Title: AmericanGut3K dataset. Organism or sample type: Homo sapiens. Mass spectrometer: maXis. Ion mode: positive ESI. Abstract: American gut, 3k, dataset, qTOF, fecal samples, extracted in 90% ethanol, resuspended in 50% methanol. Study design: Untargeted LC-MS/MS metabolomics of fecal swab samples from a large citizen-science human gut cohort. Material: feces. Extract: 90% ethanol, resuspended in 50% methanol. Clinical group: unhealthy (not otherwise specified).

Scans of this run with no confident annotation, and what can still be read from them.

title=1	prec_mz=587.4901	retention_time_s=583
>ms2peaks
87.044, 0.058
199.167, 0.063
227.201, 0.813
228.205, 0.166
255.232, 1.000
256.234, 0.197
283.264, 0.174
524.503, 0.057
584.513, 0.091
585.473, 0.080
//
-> Tentative composition C34H67O7+. This scan alone may not settle the call.

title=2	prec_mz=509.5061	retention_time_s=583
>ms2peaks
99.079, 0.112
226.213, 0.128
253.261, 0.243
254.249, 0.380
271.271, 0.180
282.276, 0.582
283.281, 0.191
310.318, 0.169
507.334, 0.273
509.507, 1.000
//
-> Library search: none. No confident formula.

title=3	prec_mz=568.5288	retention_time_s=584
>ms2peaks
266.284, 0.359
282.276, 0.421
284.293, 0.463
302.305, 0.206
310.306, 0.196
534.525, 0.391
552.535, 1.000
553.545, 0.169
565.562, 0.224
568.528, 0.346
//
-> Composition C35H70NO4+; not identified further.

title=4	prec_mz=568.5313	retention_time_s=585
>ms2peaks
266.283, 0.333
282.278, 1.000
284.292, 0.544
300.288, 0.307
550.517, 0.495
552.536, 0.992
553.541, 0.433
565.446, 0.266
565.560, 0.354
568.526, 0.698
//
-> Composition C35H70NO4+; not identified further. This scan alone may not settle the call.

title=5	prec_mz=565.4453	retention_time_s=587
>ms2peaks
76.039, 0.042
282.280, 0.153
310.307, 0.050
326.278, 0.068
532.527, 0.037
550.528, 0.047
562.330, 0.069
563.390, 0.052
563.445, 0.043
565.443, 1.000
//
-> Tentative composition C32H62NaO6+. Another ion of the same compound would help confirm this.

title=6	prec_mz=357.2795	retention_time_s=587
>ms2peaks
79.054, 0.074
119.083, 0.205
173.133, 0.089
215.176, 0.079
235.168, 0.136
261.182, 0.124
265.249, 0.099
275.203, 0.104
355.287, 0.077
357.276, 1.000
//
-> Composition C24H37O2+; not identified further. This scan alone may not settle the call.

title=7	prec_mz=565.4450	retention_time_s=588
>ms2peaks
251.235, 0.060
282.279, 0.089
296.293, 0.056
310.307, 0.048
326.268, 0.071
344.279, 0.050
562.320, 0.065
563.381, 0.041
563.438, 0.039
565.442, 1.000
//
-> Tentative composition C32H62NaO6+. Another ion of the same compound would help confirm this.

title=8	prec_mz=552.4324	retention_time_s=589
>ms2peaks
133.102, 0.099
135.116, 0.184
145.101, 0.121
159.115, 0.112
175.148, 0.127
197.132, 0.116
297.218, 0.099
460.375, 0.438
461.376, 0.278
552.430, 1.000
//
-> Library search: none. No confident formula. Low-mass fragments fit 145.101 C11H13+, 135.116 C10H15+.

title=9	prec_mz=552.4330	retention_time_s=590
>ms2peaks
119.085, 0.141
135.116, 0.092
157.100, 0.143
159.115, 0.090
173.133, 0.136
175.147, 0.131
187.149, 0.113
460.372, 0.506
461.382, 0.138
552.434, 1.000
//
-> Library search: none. No confident formula. Low-mass fragments fit 135.116 C10H15+, 119.085 C9H11+.

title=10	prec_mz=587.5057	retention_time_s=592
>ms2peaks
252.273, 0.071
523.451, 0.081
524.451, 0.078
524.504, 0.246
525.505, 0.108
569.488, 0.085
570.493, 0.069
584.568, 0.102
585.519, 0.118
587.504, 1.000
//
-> Tentative composition C38H67O4+. This scan alone may not settle the call.

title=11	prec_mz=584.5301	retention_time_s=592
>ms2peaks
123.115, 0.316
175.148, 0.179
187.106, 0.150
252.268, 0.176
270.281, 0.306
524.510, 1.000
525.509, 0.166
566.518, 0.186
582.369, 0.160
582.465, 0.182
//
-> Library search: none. No confident formula. Mass differences fit H2O to 566.518, C2H4O2 to 524.510.

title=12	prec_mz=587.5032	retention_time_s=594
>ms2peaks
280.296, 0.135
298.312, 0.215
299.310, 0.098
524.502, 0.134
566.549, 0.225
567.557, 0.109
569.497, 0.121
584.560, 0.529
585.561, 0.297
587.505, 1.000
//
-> Tentative composition C38H67O4+. This scan alone may not settle the call. Some main peaks are unassigned, so the spectrum may be mixed.

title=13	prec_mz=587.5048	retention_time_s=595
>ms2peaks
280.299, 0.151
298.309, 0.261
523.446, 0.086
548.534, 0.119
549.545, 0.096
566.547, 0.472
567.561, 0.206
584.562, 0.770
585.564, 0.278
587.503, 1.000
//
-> Tentative composition C38H67O4+. This scan alone may not settle the call. Some main peaks are unassigned, so the spectrum may be mixed.

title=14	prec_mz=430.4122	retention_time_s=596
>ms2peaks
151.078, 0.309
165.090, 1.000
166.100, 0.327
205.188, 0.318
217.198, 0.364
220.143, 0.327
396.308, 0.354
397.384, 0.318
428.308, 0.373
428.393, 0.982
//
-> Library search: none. No confident formula.

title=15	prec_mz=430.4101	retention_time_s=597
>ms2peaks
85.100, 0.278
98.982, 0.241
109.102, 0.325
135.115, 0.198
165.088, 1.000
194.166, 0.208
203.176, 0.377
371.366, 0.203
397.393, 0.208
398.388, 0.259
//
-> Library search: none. No confident formula. Low-mass fragments fit 109.102 C8H13+, 85.100 C6H13+.

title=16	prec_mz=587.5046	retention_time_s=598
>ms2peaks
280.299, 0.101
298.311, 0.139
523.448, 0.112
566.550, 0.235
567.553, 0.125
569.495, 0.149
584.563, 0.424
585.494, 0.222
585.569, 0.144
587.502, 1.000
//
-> Tentative composition C38H67O4+.

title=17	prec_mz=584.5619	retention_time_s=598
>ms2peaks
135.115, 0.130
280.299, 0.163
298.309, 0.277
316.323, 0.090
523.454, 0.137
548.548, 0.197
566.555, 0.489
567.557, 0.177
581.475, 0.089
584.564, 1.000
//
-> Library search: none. No confident formula.

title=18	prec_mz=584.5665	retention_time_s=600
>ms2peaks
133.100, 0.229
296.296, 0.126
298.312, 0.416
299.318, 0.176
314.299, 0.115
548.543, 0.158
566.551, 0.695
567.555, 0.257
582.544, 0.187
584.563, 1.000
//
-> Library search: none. No confident formula. Mass differences fit 2 H2O to 548.543. Low-mass fragments fit 133.100 C10H13+.

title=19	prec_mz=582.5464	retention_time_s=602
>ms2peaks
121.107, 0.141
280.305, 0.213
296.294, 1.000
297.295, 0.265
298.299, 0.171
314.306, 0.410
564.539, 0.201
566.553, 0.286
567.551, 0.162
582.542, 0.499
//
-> Composition C36H72NO4+; not identified further.

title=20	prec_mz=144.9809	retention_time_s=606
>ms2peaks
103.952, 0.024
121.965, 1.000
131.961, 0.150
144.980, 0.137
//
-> Reads as inorganic or metal-containing ion. Confidence 0.80.

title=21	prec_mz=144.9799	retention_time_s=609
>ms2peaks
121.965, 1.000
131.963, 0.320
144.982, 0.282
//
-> Reads as inorganic or metal-containing ion. This scan alone may not settle the call. Confidence 0.57.

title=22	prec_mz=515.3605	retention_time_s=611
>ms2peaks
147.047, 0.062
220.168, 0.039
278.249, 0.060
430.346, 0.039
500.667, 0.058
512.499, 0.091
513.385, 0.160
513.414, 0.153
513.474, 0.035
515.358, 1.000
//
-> Tentative composition C28H51O8+. This scan alone may not settle the call.

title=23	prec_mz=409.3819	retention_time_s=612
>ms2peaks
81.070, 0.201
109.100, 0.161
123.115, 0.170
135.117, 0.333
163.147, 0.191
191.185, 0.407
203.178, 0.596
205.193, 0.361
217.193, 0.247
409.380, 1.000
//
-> Tentative composition C30H49+.

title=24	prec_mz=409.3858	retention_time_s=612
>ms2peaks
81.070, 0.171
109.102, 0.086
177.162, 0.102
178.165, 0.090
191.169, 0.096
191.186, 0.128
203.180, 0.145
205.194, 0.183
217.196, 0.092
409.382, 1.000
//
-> Tentative composition C30H49+. This scan alone may not settle the call.

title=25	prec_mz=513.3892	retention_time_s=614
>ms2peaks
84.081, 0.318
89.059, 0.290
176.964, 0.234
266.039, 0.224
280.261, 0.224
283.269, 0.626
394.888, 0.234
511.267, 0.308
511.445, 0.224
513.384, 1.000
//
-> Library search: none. No confident formula. Low-mass fragments fit 89.059 C4H9O2+, 84.081 C5H10N+.

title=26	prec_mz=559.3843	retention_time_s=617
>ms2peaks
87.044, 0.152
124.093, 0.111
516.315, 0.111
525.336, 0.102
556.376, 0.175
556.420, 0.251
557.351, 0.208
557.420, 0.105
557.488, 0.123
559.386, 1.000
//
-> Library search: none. No confident formula. Low-mass fragments fit 87.044 C4H7O2+.

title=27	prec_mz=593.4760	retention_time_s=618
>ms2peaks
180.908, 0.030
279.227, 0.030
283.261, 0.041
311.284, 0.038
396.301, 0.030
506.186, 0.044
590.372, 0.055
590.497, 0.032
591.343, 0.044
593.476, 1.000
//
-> Tentative composition C36H65O6+. This scan alone may not settle the call.

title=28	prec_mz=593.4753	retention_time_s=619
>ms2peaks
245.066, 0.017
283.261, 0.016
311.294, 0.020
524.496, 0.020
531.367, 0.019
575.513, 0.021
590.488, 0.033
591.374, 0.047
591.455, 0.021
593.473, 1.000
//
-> Tentative composition C36H65O6+. This scan alone may not settle the call.

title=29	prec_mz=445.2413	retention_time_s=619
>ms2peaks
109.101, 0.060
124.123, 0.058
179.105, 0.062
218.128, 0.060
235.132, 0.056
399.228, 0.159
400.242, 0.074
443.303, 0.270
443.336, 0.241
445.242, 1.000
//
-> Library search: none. No confident formula. Low-mass fragments fit 109.101 C8H13+.

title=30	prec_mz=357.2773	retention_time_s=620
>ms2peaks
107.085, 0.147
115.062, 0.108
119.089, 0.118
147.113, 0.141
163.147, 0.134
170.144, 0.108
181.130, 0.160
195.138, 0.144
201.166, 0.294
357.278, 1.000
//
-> Tentative composition C24H37O2+.
